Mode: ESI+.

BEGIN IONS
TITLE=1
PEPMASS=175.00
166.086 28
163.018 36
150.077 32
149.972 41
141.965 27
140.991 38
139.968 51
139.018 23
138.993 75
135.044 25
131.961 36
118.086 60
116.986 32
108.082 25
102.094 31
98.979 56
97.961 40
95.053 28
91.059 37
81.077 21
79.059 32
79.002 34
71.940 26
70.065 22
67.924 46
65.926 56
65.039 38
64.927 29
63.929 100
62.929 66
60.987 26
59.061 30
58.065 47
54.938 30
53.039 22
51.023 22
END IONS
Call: Reads as inorganic or metal-containing ion. A better scan would help confirm this. Retention time: 7.4 min.

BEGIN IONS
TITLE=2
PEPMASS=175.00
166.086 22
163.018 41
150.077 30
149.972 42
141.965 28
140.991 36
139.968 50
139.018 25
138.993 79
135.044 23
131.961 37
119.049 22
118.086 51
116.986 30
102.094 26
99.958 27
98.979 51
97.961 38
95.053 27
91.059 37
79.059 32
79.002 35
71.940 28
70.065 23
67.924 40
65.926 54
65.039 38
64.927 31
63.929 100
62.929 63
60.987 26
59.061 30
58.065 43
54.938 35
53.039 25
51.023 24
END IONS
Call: Reads as inorganic or metal-containing ion. A better scan would help confirm this. Retention time: 7.4 min.

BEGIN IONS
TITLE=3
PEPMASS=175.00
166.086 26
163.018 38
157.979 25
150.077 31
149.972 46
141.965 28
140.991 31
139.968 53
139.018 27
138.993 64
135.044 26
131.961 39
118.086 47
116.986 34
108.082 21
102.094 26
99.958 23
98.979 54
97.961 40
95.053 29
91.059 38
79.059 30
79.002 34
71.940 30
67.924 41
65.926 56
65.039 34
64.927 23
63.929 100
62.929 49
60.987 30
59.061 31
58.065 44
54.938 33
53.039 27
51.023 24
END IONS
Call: Reads as inorganic or metal-containing ion. A better scan would help confirm this. Retention time: 7.4 min.

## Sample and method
Species named by the depositors: Air samples (PM2.5)
MS platform: Q Exactive HF-X
Extract: water (water-soluble organic compounds)
Material: PM2.5 air particulate
Project: MCOH LC-Orbitrap HRMS ESI+ WSOC Dataset
